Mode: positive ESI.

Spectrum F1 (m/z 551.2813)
strong (>30%): 201.1232 [C9H17N2O3+]
medium (5-30%): 306.1450 [C17H22O5+•] 229.1172 [C10H17N2O4+] 166.0854 [C9H12NO2+] 369.1762 120.0812 113.0698 [C5H9N2O+] 289.1190 115.0853 [C5H11N2O+] 129.1018 [C6H13N2O+]
Call: Likely formula C25H38N6O8 ([M+H]+, ion C25H39N6O8+). (p = 0.81). RT = 223 s

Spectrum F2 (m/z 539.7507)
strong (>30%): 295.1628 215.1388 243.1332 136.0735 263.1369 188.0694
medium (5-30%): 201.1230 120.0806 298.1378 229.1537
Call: Small ions: 120.0806 C8H10N+. RT = 224 s

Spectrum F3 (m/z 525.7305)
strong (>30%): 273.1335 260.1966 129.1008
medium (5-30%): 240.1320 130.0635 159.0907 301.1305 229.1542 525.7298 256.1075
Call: Small ions: 159.0907 C10H11N2+. RT = 225 s

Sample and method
Source: Homo sapiens
MS platform: maXis
Clinical group: cystic fibrosis
Method: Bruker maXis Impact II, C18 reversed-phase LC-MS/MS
Extract: ethyl acetate and methanol
Material: sputum
Dataset: Longitudinal CF Sputum Samples
Tags: Cystic Fibrosis
MassIVE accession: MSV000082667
